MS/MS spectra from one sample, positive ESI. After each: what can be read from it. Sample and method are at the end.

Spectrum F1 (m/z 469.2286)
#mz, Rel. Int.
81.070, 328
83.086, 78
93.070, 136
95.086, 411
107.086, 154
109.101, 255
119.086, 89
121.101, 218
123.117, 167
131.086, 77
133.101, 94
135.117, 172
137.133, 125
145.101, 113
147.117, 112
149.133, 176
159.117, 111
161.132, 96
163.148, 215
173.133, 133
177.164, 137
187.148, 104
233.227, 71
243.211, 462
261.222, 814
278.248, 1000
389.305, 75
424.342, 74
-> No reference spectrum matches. Tentative formulas, best first: C21H33N4O8+ (100% of fragment height). Low-mass fragments fit 173.133 C13H17+, 163.148 C12H19+, 161.132 C12H17+, 159.117 C12H15+, 149.133 C11H17+, 147.117 C11H15+, 145.101 C11H13+, 137.133 C10H17+, 135.117 C10H15+, 133.101 C10H13+, 131.086 C10H11+, 123.117 C9H15+, 121.101 C9H13+, 119.086 C9H11+, 109.101 C8H13+, 107.086 C8H11+, 95.086 C7H11+, 93.070 C7H9+, 83.086 C6H11+, 81.070 C6H9+. It comes off at 10.4 min.

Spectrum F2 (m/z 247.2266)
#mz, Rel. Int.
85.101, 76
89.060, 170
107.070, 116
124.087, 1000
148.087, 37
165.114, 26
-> Tentative composition C14H31O3+. This scan alone may not settle the call. It comes off at 10.5 min.

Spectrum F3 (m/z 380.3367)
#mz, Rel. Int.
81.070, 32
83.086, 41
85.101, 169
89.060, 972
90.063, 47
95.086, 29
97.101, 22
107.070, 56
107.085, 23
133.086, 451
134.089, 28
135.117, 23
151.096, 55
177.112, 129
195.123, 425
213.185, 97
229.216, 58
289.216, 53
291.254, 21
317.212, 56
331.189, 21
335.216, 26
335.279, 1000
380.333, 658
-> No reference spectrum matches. Formula: undetermined. Mass differences fit C2H7N to 335.279. Low-mass fragments fit 151.096 C6H15O4+, 133.086 C6H13O3+, 107.070 C4H11O3+, 89.060 C4H9O2+, 85.101 C6H13+. Possible markers: 133.086 (polyethylene glycol unit), 89.060 (polyethylene glycol unit). It comes off at 10.5 min.

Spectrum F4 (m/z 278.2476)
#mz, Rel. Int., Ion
79.054, 137, C6H7+ (C12H25NO lost)
81.070, 697, C6H9+ (C12H23NO lost)
83.086, 89, C6H11+ (C12H21NO lost)
93.070, 247, C7H9+ (C11H23NO lost)
95.086, 704, C7H11+ (C11H21NO lost)
107.086, 225, C8H11+ (C10H21NO lost)
109.101, 367, C8H13+ (C10H19NO lost)
119.086, 81, C9H11+ (C9H21NO lost)
121.101, 276, C9H13+ (C9H19NO lost)
123.117, 203, C9H15+ (C9H17NO lost)
131.086, 132, C10H11+ (C8H21NO lost)
133.101, 97, C10H13+ (C8H19NO lost)
135.117, 231, C10H15+ (C8H17NO lost)
137.132, 123, C10H17+ (C8H15NO lost)
143.107, 1000, 
145.101, 116, C11H13+ (C7H19NO lost)
147.117, 101, C11H15+ (C7H17NO lost)
149.133, 196, C11H17+ (C7H15NO lost)
151.148, 78, C11H19+ (C7H13NO lost)
159.117, 126, 
161.133, 110, C12H17+ (C6H15NO lost)
163.148, 205, C12H19+ (C6H13NO lost)
173.133, 154, 
177.164, 129, C13H21+ (C5H11NO lost)
187.148, 96, 
243.211, 344, C18H27+ (H2O + NH3 lost)
261.221, 514, C18H29O+ (NH3 lost)
278.248, 184, C18H32NO+ precursor
-> Composition C18H32NO+; not identified further. Estimated probability 0.96. It comes off at 10.4 min.

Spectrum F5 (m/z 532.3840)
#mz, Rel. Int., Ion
87.044, 77, C4H7O2+
89.060, 1000, 
90.063, 52, 
93.070, 37, 
121.065, 334, C8H9O+
131.070, 26, 
133.086, 578, 
135.081, 24, 
145.122, 99, C8H17O2+
146.126, 40, 
147.080, 130, C10H11O+
149.096, 42, C10H13O+
163.112, 28, 
165.091, 268, C10H13O2+
177.112, 161, 
191.107, 33, 
209.117, 125, C12H17O3+
221.138, 30, 
233.190, 276, C16H25O+
235.132, 21, 
259.206, 22, 
277.216, 355, C18H29O2+
315.180, 34, 
321.243, 81, 
359.207, 31, 
403.233, 283, C20H35O8+ (C8H19N lost)
515.358, 294, C28H51O8+ (NH3 lost)
532.380, 54, C28H54NO8+ precursor
-> Likely CC(C)(C)CC(C)(C)c1ccc(OCCOCCOCCOCCOCCOCCOCCO)cc1 (C28H50O8, [M+NH4]+). Class: Benzene and substituted derivatives. Estimated probability 0.72. It comes off at 10.5 min.
Candidates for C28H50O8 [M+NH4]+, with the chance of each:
  CC(C)(C)CC(C)(C)c1ccc(OCCOCCOCCOCCOCCOCCOCCO)cc1 0.72
  none of these 0.28

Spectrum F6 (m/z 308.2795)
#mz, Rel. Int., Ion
85.101, 201, C6H13+
87.081, 33, 
89.060, 878, 
98.984, 20, 
103.075, 50, C5H11O2+
107.070, 55, C4H11O3+
133.086, 168, 
151.097, 1000, C6H15O4+ (C10H23N lost)
215.201, 56, C13H27O2+ (C3H11NO2 lost)
291.200, 23, 
291.253, 123, C16H35O4+ (NH3 lost)
-> [M+NH4]+ of C16H34O4; a weak lead is 2-[2-(2-decoxyethoxy)ethoxy]ethanol, CCCCCCCCCCOCCOCCOCCO or something close to it. Class: Organooxygen compounds. Estimated probability 0.56. It comes off at 10.4 min.
Candidates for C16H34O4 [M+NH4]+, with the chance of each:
  2-[2-(2-decoxyethoxy)ethoxy]ethanol, CCCCCCCCCCOCCOCCOCCO 0.56
  2-[2-[2-(8-methylnonoxy)ethoxy]ethoxy]ethanol, CC(C)CCCCCCCOCCOCCOCCO 0.11
  none of these 0.33

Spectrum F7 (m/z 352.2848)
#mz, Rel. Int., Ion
81.070, 137, C6H9+
83.086, 133, C6H11+
85.101, 540, C6H13+
87.044, 117, C4H7O2+
89.060, 1000, 
95.086, 155, C7H11+
107.086, 104, C8H11+
109.101, 127, C8H13+
115.112, 87, C7H15O+
119.086, 83, C9H11+
121.101, 107, C9H13+
123.117, 97, C9H15+
133.086, 578, 
133.101, 78, C10H13+
151.097, 102, 
173.154, 170, C10H21O2+ (C11H17NO lost)
177.113, 142, 
195.123, 789, 
239.163, 96, 
275.166, 80, 
285.186, 91, 
289.216, 193, C19H29O2+ (C2H9NO lost)
299.202, 91, 
303.198, 99, 
307.264, 116, C20H35O2+ (CH3NO lost)
317.213, 238, 
335.223, 152, 
335.281, 666, C21H37NO2+•
-> Tentative composition C21H38NO3+. Estimated probability 0.88. It comes off at 10.2 min.

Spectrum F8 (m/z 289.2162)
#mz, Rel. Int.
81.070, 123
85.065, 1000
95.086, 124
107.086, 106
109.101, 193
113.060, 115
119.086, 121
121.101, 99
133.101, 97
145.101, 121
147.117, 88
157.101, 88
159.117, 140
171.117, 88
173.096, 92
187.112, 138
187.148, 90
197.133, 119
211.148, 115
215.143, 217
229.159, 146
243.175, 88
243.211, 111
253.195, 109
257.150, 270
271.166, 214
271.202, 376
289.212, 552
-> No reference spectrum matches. Formula: undetermined. Mass differences fit 2 H2O to 253.195, CH2O2 to 243.211. Low-mass fragments fit 171.117 C13H15+, 159.117 C12H15+, 157.101 C12H13+, 147.117 C11H15+, 145.101 C11H13+, 133.101 C10H13+, 121.101 C9H13+, 119.086 C9H11+, 113.060 C6H9O2+, 109.101 C8H13+, 107.086 C8H11+, 95.086 C7H11+, 85.065 C5H9O+, 81.070 C6H9+. It comes off at 10.2 min.

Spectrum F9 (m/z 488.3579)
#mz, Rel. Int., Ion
87.044, 78, C4H7O2+
89.060, 1000, 
91.054, 25, 
93.070, 65, C7H9+
119.049, 25, 
121.065, 656, C8H9O+
133.086, 731, 
135.080, 28, 
147.080, 172, C10H11O+
149.096, 40, C10H13O+
163.112, 28, 
165.091, 497, C10H13O2+
167.107, 26, 
177.112, 188, 
177.127, 25, 
191.107, 29, 
209.117, 170, C12H17O3+
233.190, 312, C16H25O+
253.143, 20, 
271.154, 58, C14H23O5+
277.216, 411, 
315.180, 42, C16H27O6+ (C10H23NO lost)
321.242, 54, 
359.206, 619, C18H31O7+ (C8H19N lost)
471.332, 344, C26H47O7+ (NH3 lost)
488.358, 34, C26H50NO7+ precursor
-> Likely CC(C)(C)CC(C)(C)c1ccc(OCCOCCOCCOCCOCCOCCO)cc1 (C26H46O7, [M+NH4]+). Class: Benzene and substituted derivatives. Estimated probability 0.78. It comes off at 10.5 min.
Candidates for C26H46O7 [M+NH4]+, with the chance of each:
  CC(C)(C)CC(C)(C)c1ccc(OCCOCCOCCOCCOCCOCCO)cc1 0.78
  none of these 0.22

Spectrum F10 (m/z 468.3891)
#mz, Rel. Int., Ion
81.070, 198, C6H9+
83.086, 105, C6H11+
85.065, 91, C5H9O+
85.101, 139, C6H13+
89.060, 673, 
93.070, 128, C7H9+
95.049, 89, C6H7O+
95.086, 178, C7H11+
101.060, 223, C5H9O2+
107.086, 179, C8H11+
109.065, 97, C7H9O+
109.101, 202, C8H13+
119.085, 129, C9H11+
121.101, 151, C9H13+
123.081, 97, C8H11O+
133.086, 415, 
135.081, 117, C9H11O+
145.101, 100, C11H13+
149.023, 1000, 
149.096, 93, C10H13O+
167.034, 209, 
177.113, 142, 
207.138, 99, C13H19O2+
213.185, 246, C13H25O2+
227.199, 130, 
229.216, 123, C14H29O2+
283.175, 157, C12H27O7+ (C12H27N lost)
423.333, 366, C22H47O7+ (C2H7N lost)
-> C24H54NO7+; most likely C24H50O7 as [M+NH4]+. No structure assigned. Class: Organooxygen compounds. This scan alone may not settle the call. Estimated probability 0.77. It comes off at 10.4 min.
Candidates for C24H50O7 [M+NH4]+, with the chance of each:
  Hexaethylene glycol monododecyl ether, CCCCCCCCCCCCOCCOCCOCCOCCOCCOCCO 0.30
  CCCCCCCCCCC(C)OCCOCCOCCOCCOCCOCCO (in silico) 0.04
  none of these 0.66

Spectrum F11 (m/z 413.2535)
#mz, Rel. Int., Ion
81.070, 256, C6H9+
93.070, 135, C7H9+
95.086, 394, C7H11+
105.070, 116, C8H9+
107.085, 177, C8H11+
109.065, 140, C7H9O+
109.101, 160, C8H13+
115.075, 1000, C6H11O2+
119.085, 149, C9H11+
121.101, 130, C9H13+
123.080, 128, C8H11O+
133.101, 161, C10H13+
135.117, 109, C10H15+
137.096, 111, C9H13O+
143.086, 116, C11H11+
145.101, 165, C11H13+
147.117, 114, C11H15+
149.133, 104, C11H17+
157.101, 116, C12H13+
173.097, 112, C12H13O+
173.132, 117, C13H17+
203.107, 114, C13H15O2+
231.102, 201, 
263.127, 150, 
323.185, 372, C18H27O5+ (C4H10O2 lost)
359.223, 135, C22H31O4+ (3 H2O lost)
377.233, 660, C22H33O5+ (2 H2O lost)
395.350, 194, 
-> C22H37O7+; most likely C22H36O7 as [M+H]+. No structure assigned. Estimated probability 0.85. It comes off at 10.3 min.

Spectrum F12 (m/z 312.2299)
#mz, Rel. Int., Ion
98.984, 1000, H4O4P+
155.047, 177, C4H12O4P+ (C10H23N lost)
211.109, 141, C8H20O4P+ (C6H15N lost)
267.172, 112, C12H28O4P+ (C2H7N lost)
277.216, 39, 
-> C14H35NO4P+; most likely C14H31O4P as [M+NH4]+. No structure assigned. Class: Organic phosphoric acids and derivatives. Estimated probability 0.72. It comes off at 10.3 min.
Candidates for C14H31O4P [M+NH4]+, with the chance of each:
  dibutyl hexyl phosphate, CCCCCCOP(=O)(OCCCC)OCCCC 0.11
  butyl ethyl octyl phosphate, CCCCCCCCOP(=O)(OCC)OCCCC 0.04
  none of these 0.85

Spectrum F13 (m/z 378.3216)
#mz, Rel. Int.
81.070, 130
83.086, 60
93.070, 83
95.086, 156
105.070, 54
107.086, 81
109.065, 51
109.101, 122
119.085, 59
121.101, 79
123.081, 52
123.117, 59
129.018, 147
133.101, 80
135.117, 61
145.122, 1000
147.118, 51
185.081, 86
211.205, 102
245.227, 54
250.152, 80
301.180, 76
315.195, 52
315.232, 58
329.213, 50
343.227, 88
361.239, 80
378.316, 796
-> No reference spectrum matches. Tentative formulas, best first: C20H44NO5+ (74% of fragment height). Under C20H44NO5+: fragments: 245.227 C18H29+, 147.118 C11H15+, 145.122 C8H17O2+, 135.117 C10H15+, 133.101 C10H13+, 123.117 C9H15+, 123.081 C8H11O+, 121.101 C9H13+, 119.085 C9H11+, 109.101 C8H13+, 109.065 C7H9O+, 107.086 C8H11+, 105.070 C8H9+, 95.086 C7H11+, 93.070 C7H9+, 83.086 C6H11+, 81.070 C6H9+. It comes off at 10.4 min.

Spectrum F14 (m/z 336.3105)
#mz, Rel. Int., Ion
81.070, 22, 
83.086, 37, 
85.101, 192, C6H13+
86.105, 71, 
89.060, 1000, 
90.063, 199, 
95.086, 22, 
107.070, 49, C4H11O3+
133.086, 306, 
134.089, 106, 
151.097, 275, C6H15O4+ (C12H27N lost)
177.112, 28, 
178.116, 27, 
195.123, 96, 
196.126, 77, 
291.253, 145, C16H35O4+ (C2H7N lost)
336.314, 22, C18H42NO4+ precursor
-> [M+NH4]+ of C18H38O4; probably Triethylene Glycol Monododecyl Ether, CCCCCCCCCCCCOCCOCCOCCO or a near isomer. Estimated probability 0.78. It comes off at 10.4 min.
Candidates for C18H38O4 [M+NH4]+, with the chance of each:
  Triethylene Glycol Monododecyl Ether, CCCCCCCCCCCCOCCOCCOCCO 0.31
  none of these 0.69

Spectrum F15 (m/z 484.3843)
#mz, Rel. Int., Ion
83.086, 32, 
85.101, 248, C6H13+
87.044, 35, 
89.060, 1000, C4H9O2+
99.117, 26, 
117.091, 56, C6H13O2+
133.086, 555, C6H13O3+
141.164, 34, 
177.112, 160, C8H17O4+
185.190, 30, 
221.138, 30, 
229.216, 89, C14H29O2+
273.243, 56, 
283.175, 22, 
327.202, 87, C14H31O8+ (C10H23N lost)
467.358, 152, C24H51O8+ (NH3 lost)
-> [M+NH4]+ of C24H50O8; a weak lead is CCCCCCCCCCOCCOCCOCCOCCOCCOCCOCCO or something close to it. Class: Organooxygen compounds. Estimated probability 0.66. It comes off at 10.4 min.
Candidates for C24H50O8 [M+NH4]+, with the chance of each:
  CCCCCCCCCCOCCOCCOCCOCCOCCOCCOCCO 0.66
  none of these 0.34

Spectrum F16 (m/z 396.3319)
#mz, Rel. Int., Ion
83.086, 29, 
85.101, 224, C6H13+
89.060, 1000, C4H9O2+
133.086, 559, C6H13O3+
151.096, 44, C6H15O4+
177.112, 98, C8H17O4+
195.123, 35, 
229.216, 51, 
239.149, 267, C10H23O6+ (C10H23N lost)
273.242, 22, 
379.305, 244, C20H43O6+ (NH3 lost)
-> [M+NH4]+ of C20H42O6; a weak lead is 2-[2-[2-[2-(2-decoxyethoxy)ethoxy]ethoxy]ethoxy]ethanol, CCCCCCCCCCOCCOCCOCCOCCOCCO or something close to it. Class: Organooxygen compounds. Estimated probability 0.51. It comes off at 10.4 min.
Candidates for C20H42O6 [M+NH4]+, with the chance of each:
  2-[2-[2-[2-(2-decoxyethoxy)ethoxy]ethoxy]ethoxy]ethanol, CCCCCCCCCCOCCOCCOCCOCCOCCO 0.51
  CCCCC(C)CCCCOCCOCCOCCOCCOCCO 0.06
  CCCCCCC(C)CCOCCOCCOCCOCCOCCO 0.05
  CC(C)CCCCCCCOCCOCCOCCOCCOCCO 0.04
  CCCCCC(C)CCCOCCOCCOCCOCCOCCO 0.04
  none of these 0.30

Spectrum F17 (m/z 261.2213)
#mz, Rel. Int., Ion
79.054, 241, C6H7+ (C12H22O lost)
81.070, 388, C6H9+ (C12H20O lost)
93.070, 466, C7H9+ (C11H20O lost)
95.086, 396, C7H11+ (C11H18O lost)
105.070, 238, C8H9+ (C10H20O lost)
107.086, 408, C8H11+ (C10H18O lost)
109.101, 289, C8H13+ (C10H16O lost)
119.086, 303, C9H11+ (C9H18O lost)
121.101, 468, C9H13+ (C9H16O lost)
131.085, 265, C10H11+ (C8H18O lost)
133.101, 238, C10H13+ (C8H16O lost)
135.117, 332, C10H15+ (C8H14O lost)
143.107, 272, 
145.101, 405, C11H13+ (C7H16O lost)
147.117, 235, C11H15+ (C7H14O lost)
159.117, 392, C12H15+ (C6H14O lost)
163.148, 246, C12H19+ (C6H10O lost)
171.138, 800, 
173.133, 286, C13H17+ (C5H12O lost)
187.112, 239, 
187.148, 293, C14H19+ (C4H10O lost)
201.127, 311, 
201.164, 262, C15H21+ (C3H8O lost)
215.179, 234, C16H23+ (C2H6O lost)
229.123, 266, 
243.175, 629, 
243.211, 463, C18H27+ (H2O lost)
261.222, 1000, C18H29O+ precursor
-> Composition C18H29O+; not identified further. Estimated probability 1.00. It comes off at 10.4 min.

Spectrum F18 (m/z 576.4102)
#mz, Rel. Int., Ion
87.044, 108, C4H7O2+
89.060, 1000, C4H9O2+
93.070, 29, 
121.065, 216, C8H9O+
131.070, 42, C6H11O3+
133.086, 546, C6H13O3+
135.081, 22, 
145.122, 158, C8H17O2+
147.080, 111, C10H11O+
149.096, 43, C10H13O+
163.112, 24, 
165.091, 180, C10H13O2+
167.107, 24, 
175.097, 21, 
177.112, 164, C8H17O4+
191.107, 34, 
209.117, 71, C12H17O3+
211.133, 21, 
221.138, 34, 
233.190, 235, C16H25O+
235.133, 23, 
259.206, 30, 
277.216, 328, C18H29O2+
321.243, 63, 
359.207, 23, 
447.259, 113, C22H39O9+ (C8H19N lost)
559.385, 183, C30H55O9+ (NH3 lost)
576.412, 67, C30H58NO9+ precursor
-> [M+NH4]+ of C30H54O9; best candidate, uncertain: Anapoe-X-114, CC(C)(C)CC(C)(C)c1ccc(OCCOCCOCCOCCOCCOCCOCCOCCO)cc1. Estimated probability 0.53. It comes off at 10.5 min.
Candidates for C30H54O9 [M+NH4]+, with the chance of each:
  Anapoe-X-114, CC(C)(C)CC(C)(C)c1ccc(OCCOCCOCCOCCOCCOCCOCCOCCO)cc1 0.53
  CCCCCCCCc1ccc(OCCOCCOCCOCCOCCOCCOCCOCCO)cc1 0.11
  none of these 0.36

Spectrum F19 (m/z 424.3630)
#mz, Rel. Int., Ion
81.070, 173, C6H9+
83.086, 71, C6H11+
85.101, 240, C6H13+
89.060, 1000, 
93.070, 84, C7H9+
95.086, 197, C7H11+
107.086, 80, C8H11+
109.101, 107, C8H13+
121.101, 80, C9H13+
123.117, 70, C9H15+
133.086, 591, 
135.117, 69, C10H15+
147.117, 49, C11H15+
149.132, 63, C11H17+
151.098, 52, 
161.132, 51, C12H17+
163.148, 54, C12H19+
173.133, 51, C13H17+
177.113, 138, 
213.185, 192, C13H25O2+
229.216, 92, C14H29O2+ (C8H21NO4 lost)
239.149, 293, C10H23O6+ (C12H27N lost)
243.215, 75, 
261.222, 126, 
278.254, 50, 
379.317, 608, 
389.317, 52, 
406.360, 65, 
-> [M+NH4]+ of C22H46O6; probably Laureth-5, CCCCCCCCCCCCOCCOCCOCCOCCOCCO or a near isomer. Class: Organooxygen compounds. Estimated probability 0.74. It comes off at 10.4 min.
Candidates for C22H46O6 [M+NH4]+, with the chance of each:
  Laureth-5, CCCCCCCCCCCCOCCOCCOCCOCCOCCO 0.43
  CCCCCCCCCCCCC(O)COCCOCCOCCOCCO 0.03
  none of these 0.54

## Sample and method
Source given for the study: environmental samples
Instrument: Q Exactive
Study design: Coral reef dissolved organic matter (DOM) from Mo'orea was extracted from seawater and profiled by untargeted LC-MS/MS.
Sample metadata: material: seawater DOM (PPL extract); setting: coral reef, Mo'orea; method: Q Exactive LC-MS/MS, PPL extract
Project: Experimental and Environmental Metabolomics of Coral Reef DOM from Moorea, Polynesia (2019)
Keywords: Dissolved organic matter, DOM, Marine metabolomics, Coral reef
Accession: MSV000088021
